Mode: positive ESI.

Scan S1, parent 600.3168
• mz=79.0549; ab=63; ion=C6H7+
• mz=91.0547; ab=70; ion=C7H7+
• mz=107.0495; ab=937; ion=C7H7O+
• mz=134.0966; ab=58; ion=C9H12N+
• mz=149.0596; ab=258; ion=C9H9O2+
• mz=194.1175; ab=999; ion=C11H16NO2+
• mz=210.1130; ab=53; ion=C11H16NO3+
• mz=600.3170; ab=832; ion=precursor
Best ion formula, uncertain: C33H46NO9+. (p = 0.53). Energy setting: 27.5.
Candidates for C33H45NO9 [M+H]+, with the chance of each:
- C=C1C(OC(=O)CC(c2ccccc2)N(C)C)CCC2(C)C1C(O)C1(O)CC(=O)C(C)=C(C(O)C2(O)CC(=O)O)C1(C)C: 0.35
- C=C1C(OC(=O)CC(c2ccccc2)N(C)C)CCC2(C)C1C(O)C1(O)CC(=O)C(C)=C(C(O)(CC(=O)O)C2O)C1(C)C: 0.06
- not listed: 0.59

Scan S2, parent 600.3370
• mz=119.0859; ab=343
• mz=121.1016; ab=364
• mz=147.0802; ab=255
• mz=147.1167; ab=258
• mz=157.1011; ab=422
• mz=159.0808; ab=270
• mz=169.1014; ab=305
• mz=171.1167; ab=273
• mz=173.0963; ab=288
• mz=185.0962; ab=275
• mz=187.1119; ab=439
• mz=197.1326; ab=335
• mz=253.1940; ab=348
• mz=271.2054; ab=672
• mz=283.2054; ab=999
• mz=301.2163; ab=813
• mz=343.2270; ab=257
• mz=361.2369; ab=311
Fragments with one fitting formula: 171.1167 C13H15+, 169.1014 C13H13+, 157.1011 C12H13+, 147.1167 C11H15+, 147.0802 C10H11O+, 121.1016 C9H13+, 119.0859 C9H11+. Ranked ion formulas (unconfirmed): C30H50NO11+ (91% of fragment height). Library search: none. Energy setting: 27.5.

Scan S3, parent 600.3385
• mz=105.0701; ab=95; ion=C8H9+
• mz=109.1017; ab=174; ion=C8H13+
• mz=119.0859; ab=96; ion=C9H11+
• mz=143.0859; ab=127; ion=C11H11+
• mz=155.0857; ab=120; ion=C12H11+
• mz=157.1016; ab=161; ion=C12H13+
• mz=169.1012; ab=654; ion=C13H13+
• mz=171.1170; ab=183; ion=C13H15+
• mz=183.1167; ab=334; ion=C14H15+
• mz=197.1325; ab=223; ion=C15H17+
• mz=199.1117; ab=102; ion=C14H15O+
• mz=225.1642; ab=97; ion=C17H21+
• mz=243.1748; ab=217; ion=C17H23O+
• mz=253.1949; ab=999; ion=C19H25+
• mz=265.1945; ab=119; ion=C20H25+
• mz=283.2059; ab=307; ion=C20H27O+
• mz=301.2163; ab=482; ion=C20H29O2+
• mz=313.2175; ab=98
Best ion formula, uncertain: C30H50NO11+. (p = 0.58). Energy setting: 27.5.

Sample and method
Source given for the study: Taxus wallichiana var. chinensis
MS platform: Q Exactive
Title: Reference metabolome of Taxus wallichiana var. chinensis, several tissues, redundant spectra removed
